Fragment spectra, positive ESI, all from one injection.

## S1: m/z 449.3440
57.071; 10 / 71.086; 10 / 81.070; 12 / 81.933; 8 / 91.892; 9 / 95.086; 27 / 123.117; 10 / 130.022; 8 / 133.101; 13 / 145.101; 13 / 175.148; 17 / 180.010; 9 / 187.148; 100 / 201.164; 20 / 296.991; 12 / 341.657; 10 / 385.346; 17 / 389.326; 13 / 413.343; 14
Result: Low-mass fragments fit 145.101 C11H13+, 133.101 C10H13+, 123.117 C9H15+, 95.086 C7H11+, 81.070 C6H9+, 71.086 C5H11+, 57.071 C4H9+. No formula scored well. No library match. Retention 6.9 min.

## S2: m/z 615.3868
163.000; 6 = C6H4NaO4+ / 181.011; 16 = C6H6NaO5+ / 199.021; 100 = C6H8NaO6+ / 439.355; 10 = C28H48NaO2+ / 615.382; 20 = precursor
Result: Best ion formula, uncertain: C34H56NaO8+. Confidence 0.69. Retention 7.1 min.

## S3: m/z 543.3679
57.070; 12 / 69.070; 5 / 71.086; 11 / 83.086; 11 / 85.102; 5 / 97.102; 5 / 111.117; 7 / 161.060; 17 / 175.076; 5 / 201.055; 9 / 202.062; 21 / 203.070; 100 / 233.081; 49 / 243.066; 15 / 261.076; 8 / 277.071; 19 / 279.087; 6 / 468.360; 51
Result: Tentative formulas, best first: C33H51O6+, score 0.85. If C33H51O6+: assigned ions: 279.087 C14H15O6+, 277.071 C14H13O6+, 261.076 C14H13O5+, 243.066 C14H11O4+, 233.081 C13H13O4+, 203.070 C12H11O3+, 201.055 C12H9O3+, 175.076 C11H11O2+, 161.060 C10H9O2+, 111.117 C8H15+, 97.102 C7H13+, 85.102 C6H13+, 83.086 C6H11+, 71.086 C5H11+, 69.070 C5H9+, 57.070 C4H9+. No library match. Retention 7.0 min.

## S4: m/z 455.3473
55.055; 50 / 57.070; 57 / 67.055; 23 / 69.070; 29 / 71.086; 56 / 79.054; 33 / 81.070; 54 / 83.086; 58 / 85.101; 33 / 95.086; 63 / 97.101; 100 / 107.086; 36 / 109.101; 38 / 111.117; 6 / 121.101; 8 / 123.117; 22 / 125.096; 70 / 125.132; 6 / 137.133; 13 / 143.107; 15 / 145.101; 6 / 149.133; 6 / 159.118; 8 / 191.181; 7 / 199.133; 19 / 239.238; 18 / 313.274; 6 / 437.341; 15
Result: Low-mass fragments fit 159.118 C12H15+, 149.133 C11H17+, 145.101 C11H13+, 143.107 C8H15O2+, 137.133 C10H17+, 125.132 C9H17+, 125.096 C8H13O+, 123.117 C9H15+, 121.101 C9H13+, 111.117 C8H15+, 109.101 C8H13+, 107.086 C8H11+, 97.101 C7H13+, 95.086 C7H11+, 85.101 C6H13+, 83.086 C6H11+, 81.070 C6H9+, 79.054 C6H7+, 71.086 C5H11+, 69.070 C5H9+, 67.055 C5H7+, 57.070 C4H9+, 55.055 C4H7+. Tentative formulas, best first: C25H47N2O5+, score 0.27. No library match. Retention 6.8 min.

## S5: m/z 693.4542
50.925; 2 / 57.071; 4 = C4H9+ / 67.055; 5 = C5H7+ / 69.070; 4 = C5H9+ / 71.086; 6 = C5H11+ / 79.054; 3 = C6H7+ / 80.015; 3 / 81.070; 5 = C6H9+ / 83.086; 8 = C6H11+ / 85.101; 6 = C6H13+ / 95.086; 4 = C7H11+ / 97.102; 17 = C7H13+ / 109.101; 4 = C8H13+ / 125.096; 24 = C8H13O+ / 135.080; 4 = C9H11O+ / 153.093; 3 / 189.112; 12 = C9H17O4+ / 211.094; 44 = C9H16NaO4+ / 216.181; 3 / 227.129; 26 = C12H19O4+ / 249.109; 5 = C12H18NaO4+ / 373.199; 3 = C20H30NaO5+ / 437.216; 21 = C21H34NaO8+ / 483.366; 4 = C26H52NaO6+ / 505.350; 37 = C28H50NaO6+ / 693.454; 100 = precursor
Result: Best ion formula, uncertain: C37H66NaO10+. Retention 7.1 min.

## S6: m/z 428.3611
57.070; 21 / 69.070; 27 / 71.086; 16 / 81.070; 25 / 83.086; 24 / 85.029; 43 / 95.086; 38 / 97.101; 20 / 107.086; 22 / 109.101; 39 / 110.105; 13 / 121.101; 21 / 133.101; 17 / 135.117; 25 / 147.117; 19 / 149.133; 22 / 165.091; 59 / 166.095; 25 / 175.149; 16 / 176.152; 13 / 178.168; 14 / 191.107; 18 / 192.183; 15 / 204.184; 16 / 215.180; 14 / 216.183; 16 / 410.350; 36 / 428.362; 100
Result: Composition C29H47O2+; not identified further. What was isolated is the M+1 isotope of that ion. Confidence 0.97. Retention 6.8 min.

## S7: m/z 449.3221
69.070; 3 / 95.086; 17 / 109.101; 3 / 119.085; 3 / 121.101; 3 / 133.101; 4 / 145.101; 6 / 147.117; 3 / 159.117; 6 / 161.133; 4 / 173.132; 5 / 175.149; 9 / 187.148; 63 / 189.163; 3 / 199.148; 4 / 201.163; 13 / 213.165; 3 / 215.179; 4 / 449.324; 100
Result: Low-mass fragments fit 173.132 C13H17+, 161.133 C12H17+, 159.117 C12H15+, 133.101 C10H13+, 109.101 C8H13+, 95.086 C7H11+. Tentative formulas, best first: C22H45N2O7+, score 0.35. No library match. Retention 6.9 min.

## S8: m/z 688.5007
55.055; 7 = C4H7+ / 57.070; 10 = C4H9+ / 67.055; 8 = C5H7+ / 71.086; 4 = C5H11+ / 81.070; 7 = C6H9+ / 83.086; 13 = C6H11+ / 85.101; 4 = C6H13+ / 95.085; 6 = C7H11+ / 97.101; 40 = C7H13+ / 107.086; 13 = C8H11+ / 109.101; 6 = C8H13+ / 125.096; 59 = C8H13O+ / 135.081; 8 = C9H11O+ / 153.091; 11 = C9H13O2+ / 171.102; 11 = C9H15O3+ / 189.112; 53 = C9H17O4+ / 227.128; 100 = C12H19O4+ / 245.139; 10 = C12H21O5+ / 313.274; 4 = C19H37O3+ / 397.222; 42 / 415.235; 21 / 483.369; 35 = C28H51O6+ / 653.463; 8 = C37H65O9+ / 688.493; 6 = precursor
Result: Best ion formula, uncertain: C37H70NO10+. Retention 7.1 min.

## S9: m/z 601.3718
181.011; 14 = C6H6NaO5+ / 199.021; 100 = C6H8NaO6+ / 425.339; 6 = C27H46NaO2+ / 601.370; 20 = precursor
Result: C33H54NaO8+; most likely C33H54O8 as [M+Na]+. No structure assigned. Confidence 0.82. Retention 7.0 min.
Ranked candidates for C33H54O8 [M+Na]+: CC(C)CC(=O)CC(C)C1CCC2C3CCC4CC(OC5OC(C(=O)O)C(O)C(O)C5O)CCC4(C)C3CCC12C (0.12); other (0.88)

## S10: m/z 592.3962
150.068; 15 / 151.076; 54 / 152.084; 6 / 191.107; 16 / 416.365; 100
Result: Losses from the precursor: C6H8O6 to 416.365. Tentative formulas, best first: C32H54N3O7+, score 0.43. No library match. Retention 7.1 min.

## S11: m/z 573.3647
57.070; 5 = C4H9+ / 81.070; 6 = C6H9+ / 93.070; 5 = C7H9+ / 95.085; 5 = C7H11+ / 99.081; 5 = C6H11O+ / 119.085; 4 = C9H11+ / 139.039; 6 = C7H7O3+ / 165.018; 12 = C8H5O4+ / 167.034; 5 = C8H7O4+ / 183.029; 14 = C8H7O5+ / 211.024; 15 = C9H7O6+ / 257.030; 100 = C10H9O8+ / 290.975; 4 / 298.058; 5 / 313.092; 7 = C14H17O8+ / 397.346; 6 = C28H45O+ / 446.961; 4 / 555.443; 5
Result: Best ion formula, uncertain: C30H53O10+. This ion alone may not settle the call. Confidence 0.70. Retention 6.9 min.

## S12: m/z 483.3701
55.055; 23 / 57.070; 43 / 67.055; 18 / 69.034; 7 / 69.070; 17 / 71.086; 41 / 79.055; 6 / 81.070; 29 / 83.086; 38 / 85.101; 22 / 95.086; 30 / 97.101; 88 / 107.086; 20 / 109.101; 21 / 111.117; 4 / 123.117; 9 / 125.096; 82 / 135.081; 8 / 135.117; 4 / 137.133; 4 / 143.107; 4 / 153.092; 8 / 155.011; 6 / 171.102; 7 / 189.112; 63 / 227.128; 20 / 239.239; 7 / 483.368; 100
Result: Low-mass fragments fit 171.102 C9H15O3+, 153.092 C9H13O2+, 135.081 C9H11O+, 125.096 C8H13O+, 123.117 C9H15+, 109.101 C8H13+, 107.086 C8H11+, 97.101 C7H13+, 95.086 C7H11+, 85.101 C6H13+, 83.086 C6H11+, 81.070 C6H9+, 79.055 C6H7+, 71.086 C5H11+, 69.070 C5H9+, 69.034 C4H5O+, 67.055 C5H7+, 57.070 C4H9+, 55.055 C4H7+. Tentative formulas, best first: C28H51O6+, score 0.44. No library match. Retention 6.8 min.

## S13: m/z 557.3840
57.070; 5 = C4H9+ / 69.070; 5 = C5H9+ / 83.086; 4 = C6H11+ / 175.076; 12 = C11H11O2+ / 216.078; 25 = C13H12O3+• / 217.086; 100 = C13H13O3+ / 247.097; 33 = C14H15O4+ / 291.087; 8 = C15H15O6+ / 482.376; 42 = C32H50O3+•
Result: C34H53O6+; most likely C34H52O6 as [M+H]+. No structure assigned. Confidence 0.81. Retention 7.1 min.

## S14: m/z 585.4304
53.048; 4 / 57.070; 4 = C4H9+ / 67.055; 9 = C5H7+ / 69.070; 7 = C5H9+ / 81.070; 9 = C6H9+ / 83.086; 10 = C6H11+ / 85.101; 7 = C6H13+ / 93.070; 6 = C7H9+ / 95.086; 8 = C7H11+ / 97.102; 6 = C7H13+ / 105.070; 6 = C8H9+ / 107.086; 9 = C8H11+ / 109.101; 100 = C8H13+ / 119.086; 19 = C9H11+ / 121.101; 10 = C9H13+ / 123.117; 5 = C9H15+ / 133.102; 8 = C10H13+ / 135.117; 6 = C10H15+ / 145.101; 11 = C11H13+ / 157.102; 8 = C12H13+ / 159.117; 7 = C12H15+ / 173.132; 7 = C13H17+ / 197.132; 6 / 201.164; 6 = C15H21+ / 211.150; 5 / 223.023; 9 / 279.087; 7 / 487.991; 5
Result: Tentatively Antheraxanthin, CC(C=CC=C(C)C=CC1=C(C)CC(O)CC1(C)C)=CC=CC=C(C)C=CC=C(C)C=CC12OC1(C)CC(O)CC2(C)C or a related isomer (C40H56O3, [M+H]+). Likely class: Prenol lipids. Confidence 0.61. Retention 6.9 min.
Ranked candidates for C40H56O3 [M+H]+: capsanthin, CC(C=CC=C(C)C=CC(=O)C1(C)CC(O)CC1(C)C)=CC=CC=C(C)C=CC=C(C)C=CC1=C(C)CC(O)CC1(C)C (0.30); Antheraxanthin, CC(C=CC=C(C)C=CC1=C(C)CC(O)CC1(C)C)=CC=CC=C(C)C=CC=C(C)C=CC12OC1(C)CC(O)CC2(C)C (0.26); CC(=O)CCCC(C)(C)C(=O)C=CC(C)=CC=CC(C)=CC=CC=C(C)C=CC=C(C)C=CC12OC1(C)CCCC2(C)C (0.06); other (0.38)

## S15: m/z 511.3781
81.070; 16 = C6H9+ / 95.086; 47 = C7H11+ / 105.070; 16 = C8H9+ / 107.086; 22 = C8H11+ / 109.101; 33 = C8H13+ / 119.086; 32 = C9H11+ / 121.102; 21 = C9H13+ / 133.101; 36 = C10H13+ / 135.117; 18 = C10H15+ / 142.939; 100 / 145.101; 15 = C11H13+ / 147.117; 36 = C11H15+ / 149.133; 9 = C11H17+ / 159.117; 11 = C12H15+ / 161.133; 24 = C12H17+ / 163.149; 12 = C12H19+ / 173.133; 14 = C13H17+ / 175.149; 60 = C13H19+ / 187.148; 48 = C14H19+ / 189.164; 51 = C14H21+ / 191.179; 12 = C14H23+ / 201.164; 45 = C15H21+ / 203.180; 77 = C15H23+ / 215.180; 15 = C16H23+ / 229.196; 10 = C17H25+ / 281.227; 9 = C21H29+ / 391.337; 15 = C29H43+ / 451.358; 18 = C31H47O2+
Result: Best ion formula, uncertain: C33H51O4+. Likely class: Prenol lipids. Confidence 0.90. Retention 7.0 min.

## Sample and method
Organism: Homo sapiens
MS platform: Q Exactive
Preparation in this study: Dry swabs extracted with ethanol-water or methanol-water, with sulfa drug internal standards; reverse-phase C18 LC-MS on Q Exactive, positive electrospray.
Material: feces swab
Treatment: bacteriophage therapy with antibiotics
Method: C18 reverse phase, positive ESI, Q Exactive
Clinical group: Staphylococcus aureus device infection
Time: day 10
Extract: ethanol-water (9:1)
Title: Bacteriophage
Tags: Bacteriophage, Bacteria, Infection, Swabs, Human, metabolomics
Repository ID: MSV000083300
